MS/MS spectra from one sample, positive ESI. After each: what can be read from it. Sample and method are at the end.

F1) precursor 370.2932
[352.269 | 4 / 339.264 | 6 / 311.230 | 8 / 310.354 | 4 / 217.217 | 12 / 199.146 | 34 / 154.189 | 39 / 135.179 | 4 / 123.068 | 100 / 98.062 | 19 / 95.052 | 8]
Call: Tentative composition C21H40NO4+. RT 593 s.

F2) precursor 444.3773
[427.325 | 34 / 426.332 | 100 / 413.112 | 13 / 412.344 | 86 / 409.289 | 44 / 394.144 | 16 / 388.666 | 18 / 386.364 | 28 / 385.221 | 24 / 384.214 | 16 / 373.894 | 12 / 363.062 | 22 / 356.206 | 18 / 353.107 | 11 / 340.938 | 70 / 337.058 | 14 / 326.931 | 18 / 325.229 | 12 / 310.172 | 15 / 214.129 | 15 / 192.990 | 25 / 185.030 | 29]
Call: Tentative composition C24H50N3O4+. A better scan would help confirm this. Some main peaks are unassigned, so the spectrum may be mixed. RT 577 s.

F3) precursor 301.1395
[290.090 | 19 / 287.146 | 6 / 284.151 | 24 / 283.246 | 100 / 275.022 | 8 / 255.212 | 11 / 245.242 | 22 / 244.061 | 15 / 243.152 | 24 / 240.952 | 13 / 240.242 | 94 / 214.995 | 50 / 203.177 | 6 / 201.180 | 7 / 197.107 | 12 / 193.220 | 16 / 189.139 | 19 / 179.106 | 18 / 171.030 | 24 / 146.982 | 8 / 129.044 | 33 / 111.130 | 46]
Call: Tentative composition C16H22NaO4+. A better scan would help confirm this. RT 653 s.

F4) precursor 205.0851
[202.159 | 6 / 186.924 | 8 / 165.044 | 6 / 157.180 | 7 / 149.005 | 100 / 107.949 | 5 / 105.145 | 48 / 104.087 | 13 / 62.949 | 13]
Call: Tentative composition C12H13O3+. A better scan would help confirm this. Some main peaks are unassigned, so the spectrum may be mixed. RT 674 s.

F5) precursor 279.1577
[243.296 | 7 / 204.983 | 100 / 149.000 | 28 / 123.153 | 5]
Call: The ion is C16H23O4+. A better scan would help confirm this. Some main peaks are unassigned, so the spectrum may be mixed. RT 638 s.

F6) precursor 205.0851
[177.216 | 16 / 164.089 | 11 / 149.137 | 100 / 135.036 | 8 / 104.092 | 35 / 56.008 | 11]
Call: Tentative composition C12H13O3+. A better scan would help confirm this. Some main peaks are unassigned, so the spectrum may be mixed. RT 619 s.

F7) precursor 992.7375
[295.226 | 13 C18H31O3+ / 277.215 | 39 C18H29O2+ / 177.112 | 27 C8H17O4+ / 165.127 | 13 C11H17O+ / 163.112 | 7 C11H15O+ / 151.111 | 8 C10H15O+ / 147.116 | 9 C11H15+ / 141.127 | 7 C9H17O+ / 139.111 | 13 C9H15O+ / 135.116 | 7 C10H15+ / 133.086 | 100 C6H13O3+ / 121.101 | 21 C9H13+ / 119.085 | 8 C9H11+ / 117.091 | 17 C6H13O2+ / 113.096 | 9 C7H13O+ / 109.101 | 11 C8H13+ / 107.085 | 8 C8H11+ / 105.069 | 7 C8H9+ / 97.101 | 12 C7H13+ / 95.085 | 22 C7H11+ / 93.069 | 15 C7H9+ / 91.054 | 9 C7H7+]
Call: Tentative composition C50H106NO17+. A better scan would help confirm this. Estimated probability 0.72. RT 651 s.
Possible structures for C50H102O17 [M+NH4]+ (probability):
  0.31 CCCCCCCCCCCCCCCCCCOCCOCCOCCOCCOCCOCCOCCOCCOCCOCCOCCOCCOCCOCCOCCOCCO
  0.03 CC(C)CCCCCCCCCCCCCCCOCCOCCOCCOCCOCCOCCOCCOCCOCCOCCOCCOCCOCCOCCOCCOCCO
  0.66 something else

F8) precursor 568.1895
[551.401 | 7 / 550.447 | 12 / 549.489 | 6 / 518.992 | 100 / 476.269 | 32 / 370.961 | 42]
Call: Reads as siloxane background ion. A better scan would help confirm this. Estimated probability 0.93. RT 661 s.

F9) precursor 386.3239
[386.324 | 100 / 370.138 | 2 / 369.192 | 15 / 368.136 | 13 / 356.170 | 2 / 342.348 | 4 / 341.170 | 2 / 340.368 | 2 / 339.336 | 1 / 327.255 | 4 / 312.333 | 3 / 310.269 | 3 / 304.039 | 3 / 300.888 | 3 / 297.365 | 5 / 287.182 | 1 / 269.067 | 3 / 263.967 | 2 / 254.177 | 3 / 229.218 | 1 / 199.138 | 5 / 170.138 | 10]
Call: Tentative composition C22H44NO4+. A better scan would help confirm this. RT 586 s.

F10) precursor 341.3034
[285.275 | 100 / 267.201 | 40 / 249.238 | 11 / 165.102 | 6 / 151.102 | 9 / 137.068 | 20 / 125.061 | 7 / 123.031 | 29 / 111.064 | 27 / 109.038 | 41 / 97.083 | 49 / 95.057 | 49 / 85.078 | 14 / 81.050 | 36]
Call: Tentative composition C21H41O3+. A better scan would help confirm this. Some main peaks are unassigned, so the spectrum may be mixed. RT 695 s.

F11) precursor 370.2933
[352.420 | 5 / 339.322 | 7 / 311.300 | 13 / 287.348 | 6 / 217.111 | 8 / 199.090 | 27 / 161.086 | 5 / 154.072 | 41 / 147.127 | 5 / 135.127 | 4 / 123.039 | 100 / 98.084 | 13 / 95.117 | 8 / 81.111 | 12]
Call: Tentative composition C21H40NO4+. A better scan would help confirm this. Some main peaks are unassigned, so the spectrum may be mixed. RT 636 s.

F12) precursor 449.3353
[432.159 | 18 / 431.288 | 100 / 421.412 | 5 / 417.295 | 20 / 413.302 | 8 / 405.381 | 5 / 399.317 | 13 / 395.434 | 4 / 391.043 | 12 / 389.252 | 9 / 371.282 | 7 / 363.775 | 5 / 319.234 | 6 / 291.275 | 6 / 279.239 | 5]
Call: Tentative composition C26H45N2O4+. A better scan would help confirm this. Some main peaks are unassigned, so the spectrum may be mixed. RT 694 s.

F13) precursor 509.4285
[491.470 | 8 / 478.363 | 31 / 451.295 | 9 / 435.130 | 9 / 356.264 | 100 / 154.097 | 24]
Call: Tentative composition C30H57N2O4+. A better scan would help confirm this. RT 574 s.

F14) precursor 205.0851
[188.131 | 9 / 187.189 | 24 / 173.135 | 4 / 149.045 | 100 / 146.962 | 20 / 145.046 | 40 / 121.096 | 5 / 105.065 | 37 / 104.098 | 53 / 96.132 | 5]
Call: Tentative composition C12H13O3+. A better scan would help confirm this. Some main peaks are unassigned, so the spectrum may be mixed. RT 644 s.

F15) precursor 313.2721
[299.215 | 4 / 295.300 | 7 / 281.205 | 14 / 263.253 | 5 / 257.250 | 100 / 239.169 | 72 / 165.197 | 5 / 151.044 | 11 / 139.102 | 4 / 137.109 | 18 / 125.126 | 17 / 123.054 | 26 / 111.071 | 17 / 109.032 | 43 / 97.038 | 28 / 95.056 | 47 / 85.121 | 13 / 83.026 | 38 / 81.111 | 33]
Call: The ion is C19H37O3+. A better scan would help confirm this. Some main peaks are unassigned, so the spectrum may be mixed. RT 575 s.

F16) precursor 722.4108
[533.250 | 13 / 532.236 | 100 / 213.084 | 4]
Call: Tentative composition C42H57N3NaO6+. A better scan would help confirm this. RT 632 s.

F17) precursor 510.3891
[510.387 | 54 C26H57NO6P+ (precursor) / 184.073 | 22 C5H15NO4P+ / 154.159 | 4 C10H20N+ / 104.107 | 100 C5H14NO+]
Call: Probably LPC O-18:0, C26H56NO6P, as [M+H]+. Estimated probability 0.75. RT 595 s.

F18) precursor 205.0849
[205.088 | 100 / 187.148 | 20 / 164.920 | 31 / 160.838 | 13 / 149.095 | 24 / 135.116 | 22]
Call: Tentative composition C12H13O3+. A better scan would help confirm this. RT 580 s.

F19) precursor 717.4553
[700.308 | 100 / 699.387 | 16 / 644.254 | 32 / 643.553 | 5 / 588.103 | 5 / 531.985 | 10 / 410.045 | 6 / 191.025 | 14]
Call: Tentative composition C42H61N4O6+. A better scan would help confirm this. Some main peaks are unassigned, so the spectrum may be mixed. RT 634 s.

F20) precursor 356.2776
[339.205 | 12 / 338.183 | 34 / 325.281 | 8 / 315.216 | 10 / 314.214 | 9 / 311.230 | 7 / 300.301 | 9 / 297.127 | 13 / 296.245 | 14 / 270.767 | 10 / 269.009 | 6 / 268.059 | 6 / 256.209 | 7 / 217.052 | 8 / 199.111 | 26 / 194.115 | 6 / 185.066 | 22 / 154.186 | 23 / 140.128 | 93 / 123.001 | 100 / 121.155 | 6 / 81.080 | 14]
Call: Tentative composition C20H38NO4+. A better scan would help confirm this. Some main peaks are unassigned, so the spectrum may be mixed. RT 580 s.

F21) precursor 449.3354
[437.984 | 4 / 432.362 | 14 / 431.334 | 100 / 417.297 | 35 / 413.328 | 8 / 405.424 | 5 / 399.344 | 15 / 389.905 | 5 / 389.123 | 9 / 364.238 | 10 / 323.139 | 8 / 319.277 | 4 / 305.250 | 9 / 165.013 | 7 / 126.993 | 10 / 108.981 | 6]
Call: Tentative composition C26H45N2O4+. A better scan would help confirm this. Some main peaks are unassigned, so the spectrum may be mixed. RT 672 s.

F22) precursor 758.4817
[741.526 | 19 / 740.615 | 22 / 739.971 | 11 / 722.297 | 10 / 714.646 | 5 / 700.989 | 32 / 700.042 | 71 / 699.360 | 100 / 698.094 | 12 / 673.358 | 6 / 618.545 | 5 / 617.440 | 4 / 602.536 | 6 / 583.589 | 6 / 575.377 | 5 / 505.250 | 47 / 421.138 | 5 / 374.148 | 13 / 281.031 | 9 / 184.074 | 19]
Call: Tentative composition C44H64N5O6+. This ion alone may not settle the call. RT 633 s.

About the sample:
Source: Homo sapiens
MS platform: LTQ Velos ETD
Preparation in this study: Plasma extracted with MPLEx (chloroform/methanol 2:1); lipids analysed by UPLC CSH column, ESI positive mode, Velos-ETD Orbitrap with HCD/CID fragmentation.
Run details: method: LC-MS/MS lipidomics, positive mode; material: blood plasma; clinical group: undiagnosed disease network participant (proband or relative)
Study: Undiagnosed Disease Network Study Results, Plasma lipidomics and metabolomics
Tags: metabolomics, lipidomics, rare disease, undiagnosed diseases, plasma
